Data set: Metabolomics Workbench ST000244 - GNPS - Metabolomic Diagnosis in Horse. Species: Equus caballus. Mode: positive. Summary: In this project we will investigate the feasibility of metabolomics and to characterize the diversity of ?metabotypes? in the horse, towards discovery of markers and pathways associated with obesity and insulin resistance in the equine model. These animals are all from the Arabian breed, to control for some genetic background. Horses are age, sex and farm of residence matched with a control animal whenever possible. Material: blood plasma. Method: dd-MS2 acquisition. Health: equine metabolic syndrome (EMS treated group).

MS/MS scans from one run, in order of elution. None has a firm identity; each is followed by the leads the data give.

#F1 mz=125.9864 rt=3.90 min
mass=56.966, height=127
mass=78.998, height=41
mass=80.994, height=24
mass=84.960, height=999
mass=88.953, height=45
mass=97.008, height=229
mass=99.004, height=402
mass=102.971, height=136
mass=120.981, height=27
Reads as inorganic or metal-containing ion. Confidence 0.80.

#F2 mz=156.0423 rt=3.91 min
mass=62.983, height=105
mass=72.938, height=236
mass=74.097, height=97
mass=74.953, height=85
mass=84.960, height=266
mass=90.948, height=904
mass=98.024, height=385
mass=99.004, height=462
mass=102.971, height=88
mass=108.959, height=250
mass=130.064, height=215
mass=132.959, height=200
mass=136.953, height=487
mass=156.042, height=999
Ion formula C5H11KNO2+; adduct and structure open. Another ion of the same compound would help confirm this. Some main peaks are unassigned, so the spectrum may be mixed.

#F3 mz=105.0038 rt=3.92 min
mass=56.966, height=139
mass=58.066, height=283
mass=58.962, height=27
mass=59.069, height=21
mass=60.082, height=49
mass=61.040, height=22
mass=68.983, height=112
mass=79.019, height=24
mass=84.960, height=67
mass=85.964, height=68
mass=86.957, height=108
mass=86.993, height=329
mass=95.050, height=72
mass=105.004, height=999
Losses from the precursor: H2O to 86.993, 2 H2O to 68.983.

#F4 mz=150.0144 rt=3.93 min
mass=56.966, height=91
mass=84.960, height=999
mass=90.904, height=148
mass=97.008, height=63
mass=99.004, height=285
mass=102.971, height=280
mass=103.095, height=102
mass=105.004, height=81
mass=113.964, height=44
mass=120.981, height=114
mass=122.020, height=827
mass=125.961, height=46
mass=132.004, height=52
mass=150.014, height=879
Reads as inorganic or metal-containing ion. Confidence 0.80.

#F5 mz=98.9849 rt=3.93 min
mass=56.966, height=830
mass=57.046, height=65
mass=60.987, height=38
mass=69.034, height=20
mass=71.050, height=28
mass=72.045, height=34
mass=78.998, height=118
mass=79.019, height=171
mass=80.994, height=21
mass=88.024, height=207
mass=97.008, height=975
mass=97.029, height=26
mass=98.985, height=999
No annotation.

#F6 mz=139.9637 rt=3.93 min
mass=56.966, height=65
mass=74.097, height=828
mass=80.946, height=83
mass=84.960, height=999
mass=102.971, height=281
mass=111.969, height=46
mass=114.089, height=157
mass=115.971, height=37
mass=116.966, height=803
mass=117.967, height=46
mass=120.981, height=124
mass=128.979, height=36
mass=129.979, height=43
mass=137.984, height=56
Reads as inorganic or metal-containing ion. Confidence 0.80.

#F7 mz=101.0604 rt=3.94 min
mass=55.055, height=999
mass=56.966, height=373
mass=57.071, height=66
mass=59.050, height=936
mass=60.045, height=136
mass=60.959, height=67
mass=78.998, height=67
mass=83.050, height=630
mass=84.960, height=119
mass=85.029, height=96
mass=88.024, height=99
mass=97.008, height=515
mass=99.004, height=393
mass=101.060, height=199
Tentatively 5-valerolactone, O=C1CCCCO1 or a related isomer (C5H8O2, [M+H]+). Class: Lactones. Confidence 0.52.
Ranked candidates for C5H8O2 [M+H]+: 0.31 5-valerolactone, O=C1CCCCO1; 0.05 Gamma-Valerolactone, CC1CCC(=O)O1; 0.64 none of these
Assigned peaks: 101.060 = C5H9O2+ (precursor); 85.029 = C4H5O2+; 83.050 = C5H7O+; 59.050 = C3H7O+; 57.071 = C4H9+; 55.055 = C4H7+

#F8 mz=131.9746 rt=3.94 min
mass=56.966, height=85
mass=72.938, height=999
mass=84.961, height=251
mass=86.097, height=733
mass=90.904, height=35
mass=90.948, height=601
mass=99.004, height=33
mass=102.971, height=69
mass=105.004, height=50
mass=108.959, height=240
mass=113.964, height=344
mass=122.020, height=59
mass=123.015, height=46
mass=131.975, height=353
Reads as inorganic or metal-containing ion. Confidence 0.80.

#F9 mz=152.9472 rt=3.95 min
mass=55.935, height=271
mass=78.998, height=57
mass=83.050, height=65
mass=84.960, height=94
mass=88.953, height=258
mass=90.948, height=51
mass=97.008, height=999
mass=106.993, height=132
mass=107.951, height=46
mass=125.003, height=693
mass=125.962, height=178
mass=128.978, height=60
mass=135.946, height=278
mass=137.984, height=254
Reads as inorganic or metal-containing ion. Confidence 0.80.

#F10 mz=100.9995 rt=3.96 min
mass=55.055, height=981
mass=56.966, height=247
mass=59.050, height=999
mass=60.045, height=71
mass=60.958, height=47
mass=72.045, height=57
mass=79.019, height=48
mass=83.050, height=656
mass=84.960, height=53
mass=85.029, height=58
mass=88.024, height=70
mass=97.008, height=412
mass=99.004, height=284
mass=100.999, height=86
Not annotated.

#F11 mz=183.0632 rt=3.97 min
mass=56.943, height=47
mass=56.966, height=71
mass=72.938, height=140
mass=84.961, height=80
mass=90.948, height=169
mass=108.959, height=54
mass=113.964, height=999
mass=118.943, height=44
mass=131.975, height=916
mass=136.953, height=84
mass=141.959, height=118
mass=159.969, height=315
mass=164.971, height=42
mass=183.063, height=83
Tentative composition C7H12NaO4+. Some main peaks are unassigned, so the spectrum may be mixed.

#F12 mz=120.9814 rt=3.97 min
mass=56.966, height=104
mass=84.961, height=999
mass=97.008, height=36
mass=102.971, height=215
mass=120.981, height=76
Reads as inorganic or metal-containing ion. Confidence 0.80.

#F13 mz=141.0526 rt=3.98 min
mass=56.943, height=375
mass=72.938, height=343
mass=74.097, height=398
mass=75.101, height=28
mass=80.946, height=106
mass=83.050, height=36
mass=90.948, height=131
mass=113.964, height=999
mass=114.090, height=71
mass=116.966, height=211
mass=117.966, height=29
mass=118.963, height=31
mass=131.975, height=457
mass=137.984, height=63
Reads as inorganic or metal-containing ion. Confidence 0.80.

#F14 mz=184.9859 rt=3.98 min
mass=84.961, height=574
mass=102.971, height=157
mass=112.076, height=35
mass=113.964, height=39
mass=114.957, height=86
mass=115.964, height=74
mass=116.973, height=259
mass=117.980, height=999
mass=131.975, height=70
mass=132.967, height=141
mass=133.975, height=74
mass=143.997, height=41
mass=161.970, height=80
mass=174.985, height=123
Reads as inorganic or metal-containing ion. Confidence 0.80.

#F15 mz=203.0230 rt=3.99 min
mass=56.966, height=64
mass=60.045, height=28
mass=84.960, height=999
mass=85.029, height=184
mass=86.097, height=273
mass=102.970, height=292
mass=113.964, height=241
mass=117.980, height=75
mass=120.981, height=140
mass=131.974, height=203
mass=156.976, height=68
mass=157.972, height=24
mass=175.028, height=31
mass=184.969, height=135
Reads as inorganic or metal-containing ion. Confidence 0.80.

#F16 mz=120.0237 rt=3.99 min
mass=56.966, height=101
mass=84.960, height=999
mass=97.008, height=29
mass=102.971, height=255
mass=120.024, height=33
Reads as inorganic or metal-containing ion. Confidence 0.80.

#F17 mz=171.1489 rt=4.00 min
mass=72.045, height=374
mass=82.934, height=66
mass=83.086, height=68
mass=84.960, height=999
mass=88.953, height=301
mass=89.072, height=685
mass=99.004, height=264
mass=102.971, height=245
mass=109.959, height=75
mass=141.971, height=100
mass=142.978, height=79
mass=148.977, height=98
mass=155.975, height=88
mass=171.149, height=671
Tentative composition C9H19N2O+.

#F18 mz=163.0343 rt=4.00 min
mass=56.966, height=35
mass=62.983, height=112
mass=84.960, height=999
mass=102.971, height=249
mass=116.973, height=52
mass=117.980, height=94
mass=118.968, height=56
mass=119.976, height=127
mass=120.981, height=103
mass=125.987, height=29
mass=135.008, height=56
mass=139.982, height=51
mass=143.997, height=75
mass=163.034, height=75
Reads as inorganic or metal-containing ion. Confidence 0.80.

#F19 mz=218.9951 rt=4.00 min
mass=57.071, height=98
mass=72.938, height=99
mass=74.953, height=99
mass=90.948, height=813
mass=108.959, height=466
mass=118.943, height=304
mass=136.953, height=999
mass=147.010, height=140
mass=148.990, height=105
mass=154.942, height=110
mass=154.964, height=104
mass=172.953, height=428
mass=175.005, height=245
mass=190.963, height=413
Reads as inorganic or metal-containing ion. Confidence 0.80.

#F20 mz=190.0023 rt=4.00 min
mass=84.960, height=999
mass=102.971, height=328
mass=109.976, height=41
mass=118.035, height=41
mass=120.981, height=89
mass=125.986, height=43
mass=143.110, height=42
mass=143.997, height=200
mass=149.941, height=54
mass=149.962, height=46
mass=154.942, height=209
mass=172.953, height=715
Reads as inorganic or metal-containing ion. Confidence 0.80.

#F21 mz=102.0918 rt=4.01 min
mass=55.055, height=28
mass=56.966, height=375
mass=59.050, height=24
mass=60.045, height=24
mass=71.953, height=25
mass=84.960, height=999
Tentative composition C5H12NO+. Some main peaks are unassigned, so the spectrum may be mixed.

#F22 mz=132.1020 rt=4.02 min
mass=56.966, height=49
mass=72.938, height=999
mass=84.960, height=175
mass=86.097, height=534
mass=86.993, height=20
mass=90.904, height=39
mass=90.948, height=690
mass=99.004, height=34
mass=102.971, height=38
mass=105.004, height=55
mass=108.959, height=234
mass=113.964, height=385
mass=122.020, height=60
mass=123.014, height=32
Ion formula C6H14NO2+; adduct and structure open. Some main peaks are unassigned, so the spectrum may be mixed.

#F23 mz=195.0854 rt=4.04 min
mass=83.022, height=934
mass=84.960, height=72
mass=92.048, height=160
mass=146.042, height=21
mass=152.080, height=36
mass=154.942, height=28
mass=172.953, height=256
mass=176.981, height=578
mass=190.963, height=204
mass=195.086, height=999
Tentative composition C6H12N4NaO2+. The call may need more than this one scan. Confidence 0.64.
Ranked candidates for C6H12N4O2 [M+Na]+: 0.08 1-(carbamoylamino)but-1-enylurea, CCC=C(NC(N)=O)NC(N)=O; 0.07 NC(=O)NC1CCCN1C(N)=O (in silico); 0.03 Crotonylidene diurea, CC1CC(NC(N)=O)NC(=O)N1; 0.03 [1-(carbamoylamino)cyclobutyl]urea, NC(=O)NC1(NC(N)=O)CCC1; 0.79 none of these
Assigned peaks: 195.086 = C6H12N4NaO2+ (precursor); 92.048 = C4H7NNa+

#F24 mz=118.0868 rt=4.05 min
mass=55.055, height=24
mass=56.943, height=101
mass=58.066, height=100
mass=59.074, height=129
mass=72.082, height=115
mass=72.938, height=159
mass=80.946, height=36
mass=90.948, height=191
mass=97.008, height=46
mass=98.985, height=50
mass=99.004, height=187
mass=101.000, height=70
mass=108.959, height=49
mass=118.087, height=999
Ion formula C5H12NO2+; adduct and structure open.

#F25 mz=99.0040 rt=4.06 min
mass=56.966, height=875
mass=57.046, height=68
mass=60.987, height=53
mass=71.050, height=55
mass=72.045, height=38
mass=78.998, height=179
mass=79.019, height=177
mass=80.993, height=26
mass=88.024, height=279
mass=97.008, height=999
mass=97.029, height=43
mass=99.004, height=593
Losses from the precursor: HF to 78.998.

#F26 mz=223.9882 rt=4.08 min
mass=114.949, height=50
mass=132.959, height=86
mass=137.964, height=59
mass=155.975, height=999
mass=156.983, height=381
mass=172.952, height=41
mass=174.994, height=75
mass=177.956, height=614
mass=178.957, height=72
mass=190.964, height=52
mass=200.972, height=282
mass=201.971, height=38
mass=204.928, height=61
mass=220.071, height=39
Reads as inorganic or metal-containing ion. Confidence 0.80.

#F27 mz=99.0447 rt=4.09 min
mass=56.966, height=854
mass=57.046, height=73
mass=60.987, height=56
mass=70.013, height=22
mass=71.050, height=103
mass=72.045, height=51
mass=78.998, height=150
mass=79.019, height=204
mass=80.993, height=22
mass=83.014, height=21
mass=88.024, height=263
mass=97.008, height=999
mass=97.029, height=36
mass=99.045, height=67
Tentative composition C5H7O2+. Another ion of the same compound would help confirm this. Some main peaks are unassigned, so the spectrum may be mixed.

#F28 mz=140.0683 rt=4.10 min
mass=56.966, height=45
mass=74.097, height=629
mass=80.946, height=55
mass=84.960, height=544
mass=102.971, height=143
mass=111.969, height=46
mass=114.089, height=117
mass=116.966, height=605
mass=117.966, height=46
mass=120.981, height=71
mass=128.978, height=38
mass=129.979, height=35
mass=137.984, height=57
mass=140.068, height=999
Ion formula C5H11NNaO2+; adduct and structure open. Another ion of the same compound would help confirm this. Some main peaks are unassigned, so the spectrum may be mixed.

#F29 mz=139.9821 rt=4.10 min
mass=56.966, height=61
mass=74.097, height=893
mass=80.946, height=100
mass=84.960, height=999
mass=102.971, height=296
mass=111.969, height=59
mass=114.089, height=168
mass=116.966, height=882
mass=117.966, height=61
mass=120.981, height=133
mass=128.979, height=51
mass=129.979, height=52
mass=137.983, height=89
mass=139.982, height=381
Reads as inorganic or metal-containing ion. Confidence 0.80.
